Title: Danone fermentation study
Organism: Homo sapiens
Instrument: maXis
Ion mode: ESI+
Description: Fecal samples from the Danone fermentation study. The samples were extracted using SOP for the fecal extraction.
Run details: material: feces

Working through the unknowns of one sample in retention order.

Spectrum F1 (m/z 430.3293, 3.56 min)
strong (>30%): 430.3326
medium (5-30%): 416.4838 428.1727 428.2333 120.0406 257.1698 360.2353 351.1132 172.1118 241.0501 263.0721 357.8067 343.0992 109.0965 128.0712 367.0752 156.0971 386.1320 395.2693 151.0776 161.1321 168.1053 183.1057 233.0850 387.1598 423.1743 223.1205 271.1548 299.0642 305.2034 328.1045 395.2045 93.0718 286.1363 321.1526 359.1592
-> Ion formula probably C27H44NO3+. This scan alone may not settle the call.

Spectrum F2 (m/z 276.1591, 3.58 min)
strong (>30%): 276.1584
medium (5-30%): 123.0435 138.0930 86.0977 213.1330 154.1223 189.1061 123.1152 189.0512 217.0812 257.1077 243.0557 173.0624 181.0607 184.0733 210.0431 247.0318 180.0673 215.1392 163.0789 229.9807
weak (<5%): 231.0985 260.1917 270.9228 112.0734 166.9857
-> C16H22NO3+; most likely C16H21NO3 as [M+H]+. No structure assigned.

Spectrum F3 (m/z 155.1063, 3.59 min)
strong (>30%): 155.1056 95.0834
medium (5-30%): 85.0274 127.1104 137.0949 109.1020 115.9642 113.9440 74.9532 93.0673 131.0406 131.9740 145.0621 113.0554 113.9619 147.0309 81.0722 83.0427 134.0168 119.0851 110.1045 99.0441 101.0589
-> Precursor loses H2O to 137.0949, CO to 127.1104, 2 H2O to 119.0851, C4H8 to 99.0441. C9H15O2+; most likely C9H14O2 as [M+H]+. No structure assigned.

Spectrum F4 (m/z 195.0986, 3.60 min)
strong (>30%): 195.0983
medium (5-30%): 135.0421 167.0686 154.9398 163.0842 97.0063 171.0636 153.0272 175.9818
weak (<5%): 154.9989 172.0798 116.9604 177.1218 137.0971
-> Ion formula probably C9H16NaO3+. This scan alone may not settle the call.

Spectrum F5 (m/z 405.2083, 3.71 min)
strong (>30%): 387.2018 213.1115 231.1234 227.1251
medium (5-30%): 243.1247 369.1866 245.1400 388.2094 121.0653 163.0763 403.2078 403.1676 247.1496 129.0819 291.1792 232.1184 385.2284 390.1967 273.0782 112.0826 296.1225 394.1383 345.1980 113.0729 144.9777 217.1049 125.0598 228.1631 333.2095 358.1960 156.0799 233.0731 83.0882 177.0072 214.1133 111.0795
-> Precursor loses 2 H2O to 369.1866. Small ions: 156.0799 C11H10N+, 125.0598 C7H9O2+, 121.0653 C8H9O+.

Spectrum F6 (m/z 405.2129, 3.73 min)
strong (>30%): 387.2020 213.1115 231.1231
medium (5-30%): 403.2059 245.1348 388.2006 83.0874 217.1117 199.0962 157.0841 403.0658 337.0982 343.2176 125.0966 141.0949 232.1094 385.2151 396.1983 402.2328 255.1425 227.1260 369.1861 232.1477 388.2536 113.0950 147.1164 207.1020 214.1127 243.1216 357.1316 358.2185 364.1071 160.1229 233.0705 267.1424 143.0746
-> Precursor loses H2O to 387.2020. Ion formula probably C20H29N4O5+.
Possible structures for C20H28N4O5 [M+H]+ (probability): 7% Cc1cc2c(c(O)n1)C1CC(O)(N2)C(C)NC(=O)C=CC(O)CCC(C)NC1=O; 4% Cc1cc(N)c(C2CC(=O)C(C)NC(=O)C=CC(O)CCC(C)NC2=O)c(O)n1; 89% not listed

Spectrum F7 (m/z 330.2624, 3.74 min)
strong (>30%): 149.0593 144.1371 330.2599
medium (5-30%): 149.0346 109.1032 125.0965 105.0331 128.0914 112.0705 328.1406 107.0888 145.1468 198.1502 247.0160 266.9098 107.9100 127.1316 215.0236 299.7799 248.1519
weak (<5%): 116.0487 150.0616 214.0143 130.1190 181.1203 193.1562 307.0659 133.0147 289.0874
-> Ion formula C18H36NO4+; adduct and structure open. This scan alone may not settle the call.

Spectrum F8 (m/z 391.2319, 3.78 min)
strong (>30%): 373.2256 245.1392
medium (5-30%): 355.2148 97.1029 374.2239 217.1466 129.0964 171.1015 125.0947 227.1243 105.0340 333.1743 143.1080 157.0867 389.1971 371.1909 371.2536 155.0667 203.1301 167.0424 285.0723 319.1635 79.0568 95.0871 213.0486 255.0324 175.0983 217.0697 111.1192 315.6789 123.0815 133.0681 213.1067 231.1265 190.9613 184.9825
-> Ion formula probably C20H31N4O4+. This scan alone may not settle the call.
